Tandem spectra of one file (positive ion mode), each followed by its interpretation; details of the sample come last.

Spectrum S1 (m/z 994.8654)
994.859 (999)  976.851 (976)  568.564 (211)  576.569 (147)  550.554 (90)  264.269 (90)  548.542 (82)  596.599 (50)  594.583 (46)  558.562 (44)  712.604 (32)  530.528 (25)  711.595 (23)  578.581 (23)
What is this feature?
C60H116NO9+; most likely C60H115NO9 as [M+H]+. No structure assigned. tR 568 s.
Structure candidates for C60H115NO9 [M+H]+, most likely first: 0.17 CCCCCCCCCCCCCC=CC(O)C(COC1OC(CO)C(O)C(O)C1OC(=O)CCCCCCCCCCCCCCC)NC(=O)CCCCCCCCCCCCCCCCCCC (in silico) | 0.04 CCCCCCCCCCCCCC=CC(O)C(COC1OC(COC(=O)CCCCCCCCCCCCCCC)C(O)C(O)C1O)NC(=O)CCCCCCCCCCCCCCCCCCC (in silico) | 0.79 none of these
Peak assignments: 264.269: C18H34N+ | 548.542: C36H70NO2+ | 550.554: C36H72NO2+ | 558.562: C38H72NO+ | 568.564: C36H74NO3+ | 576.569: C38H74NO2+ | 594.583: C38H76NO3+ | 596.599: C38H78NO3+ | 976.851: C60H114NO8+ | 994.859: C60H116NO9+ (precursor)

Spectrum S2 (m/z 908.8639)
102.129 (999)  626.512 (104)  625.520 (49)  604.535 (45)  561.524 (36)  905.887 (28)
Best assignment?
Tentative composition C57H114NO6+. tR 630 s.

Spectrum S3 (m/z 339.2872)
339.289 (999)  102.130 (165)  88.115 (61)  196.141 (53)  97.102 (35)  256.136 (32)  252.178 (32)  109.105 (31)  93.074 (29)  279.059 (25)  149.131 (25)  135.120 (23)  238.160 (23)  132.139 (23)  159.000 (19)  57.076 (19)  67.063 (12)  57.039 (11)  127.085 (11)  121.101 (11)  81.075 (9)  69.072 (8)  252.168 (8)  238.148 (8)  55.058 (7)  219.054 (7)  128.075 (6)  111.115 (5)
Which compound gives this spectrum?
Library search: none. No formula scored well. Fragments with one fitting formula: 132.139 C7H18NO+, 121.101 C9H13+, 97.102 C7H13+. tR 648 s.

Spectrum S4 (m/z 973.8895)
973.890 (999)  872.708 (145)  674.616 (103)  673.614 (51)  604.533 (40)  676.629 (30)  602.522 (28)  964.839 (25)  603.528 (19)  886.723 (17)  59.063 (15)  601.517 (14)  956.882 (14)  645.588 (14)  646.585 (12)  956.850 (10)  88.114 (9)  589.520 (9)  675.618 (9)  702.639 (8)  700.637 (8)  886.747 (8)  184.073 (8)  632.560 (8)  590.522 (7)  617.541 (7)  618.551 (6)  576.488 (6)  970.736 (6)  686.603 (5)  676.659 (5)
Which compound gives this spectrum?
The ion is C61H117N2O6+. Another ion of the same compound would help confirm this. tR 665 s.
Peak assignments: 603.528: C34H71N2O6+ | 604.533: C38H70NO4+ | 618.551: C39H72NO4+ | 632.560: C40H74NO4+ | 676.629: C43H82NO4+ | 702.639: C45H84NO4+ | 973.890: C61H117N2O6+ (precursor)

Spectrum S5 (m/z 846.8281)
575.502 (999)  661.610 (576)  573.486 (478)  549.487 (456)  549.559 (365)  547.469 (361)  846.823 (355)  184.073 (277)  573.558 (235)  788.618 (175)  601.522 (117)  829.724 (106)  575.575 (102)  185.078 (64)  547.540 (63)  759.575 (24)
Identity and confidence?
Tentative composition C55H108NO4+. Another ion of the same compound would help confirm this. tR 676 s.

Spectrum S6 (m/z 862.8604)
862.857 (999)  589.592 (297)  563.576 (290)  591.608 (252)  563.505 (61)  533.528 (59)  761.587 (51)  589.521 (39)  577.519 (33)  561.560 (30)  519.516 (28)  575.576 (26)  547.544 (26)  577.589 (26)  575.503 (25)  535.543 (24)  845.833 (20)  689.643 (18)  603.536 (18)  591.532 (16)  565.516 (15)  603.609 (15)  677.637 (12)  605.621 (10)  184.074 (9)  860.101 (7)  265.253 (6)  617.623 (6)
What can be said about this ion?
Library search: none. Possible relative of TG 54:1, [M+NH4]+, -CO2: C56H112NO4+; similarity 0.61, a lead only. No formula scored well. tR 698 s.

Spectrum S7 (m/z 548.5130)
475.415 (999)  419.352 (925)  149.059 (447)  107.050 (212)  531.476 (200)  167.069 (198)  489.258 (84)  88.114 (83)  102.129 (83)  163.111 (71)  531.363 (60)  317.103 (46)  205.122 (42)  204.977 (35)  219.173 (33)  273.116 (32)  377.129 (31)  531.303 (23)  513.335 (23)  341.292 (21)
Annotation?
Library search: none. No formula scored well. Fragments with one fitting formula: 107.050 C7H7O+, 102.129 C6H16N+. tR 928 s.

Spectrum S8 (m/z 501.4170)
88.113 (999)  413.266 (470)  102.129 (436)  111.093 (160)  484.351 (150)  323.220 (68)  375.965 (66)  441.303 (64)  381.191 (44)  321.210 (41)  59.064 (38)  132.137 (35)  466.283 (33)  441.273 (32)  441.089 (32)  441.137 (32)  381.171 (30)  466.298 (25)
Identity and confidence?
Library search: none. No formula scored well. Fragments with one fitting formula: 111.093 C6H11N2+, 102.129 C6H16N+, 88.113 C5H14N+. tR 1003 s.

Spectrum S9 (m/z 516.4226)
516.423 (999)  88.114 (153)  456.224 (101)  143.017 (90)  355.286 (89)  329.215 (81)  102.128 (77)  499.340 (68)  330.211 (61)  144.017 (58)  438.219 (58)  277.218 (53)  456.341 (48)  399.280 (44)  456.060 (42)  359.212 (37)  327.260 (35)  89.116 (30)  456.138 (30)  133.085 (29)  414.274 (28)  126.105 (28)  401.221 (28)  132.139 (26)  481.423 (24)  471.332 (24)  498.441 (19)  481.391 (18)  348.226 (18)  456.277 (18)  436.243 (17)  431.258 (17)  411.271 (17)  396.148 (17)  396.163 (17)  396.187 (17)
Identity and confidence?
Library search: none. No formula scored well. Fragments with one fitting formula: 132.139 C7H18NO+, 102.128 C6H16N+. tR 1046 s.

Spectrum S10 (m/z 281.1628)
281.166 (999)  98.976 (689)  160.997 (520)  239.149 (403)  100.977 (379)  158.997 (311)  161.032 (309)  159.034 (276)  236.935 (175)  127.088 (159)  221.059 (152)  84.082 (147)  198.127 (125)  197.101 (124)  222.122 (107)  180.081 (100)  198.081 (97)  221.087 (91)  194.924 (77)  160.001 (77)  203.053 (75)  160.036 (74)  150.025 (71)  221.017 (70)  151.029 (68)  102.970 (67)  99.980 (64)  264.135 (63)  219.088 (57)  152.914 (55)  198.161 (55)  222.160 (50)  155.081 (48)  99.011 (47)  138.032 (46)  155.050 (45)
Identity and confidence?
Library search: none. No formula scored well. Fragments with one fitting formula: 127.088 C6H11N2O+, 84.082 C5H10N+. Commonly read as 84.082 (lysine or pipecolate immonium), though other structures fit. tR 1149 s.

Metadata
Organism or sample type: Mus musculus
Run details: material: sciatic nerve; health: control; enos background: +/+; genotype: db/m
Title: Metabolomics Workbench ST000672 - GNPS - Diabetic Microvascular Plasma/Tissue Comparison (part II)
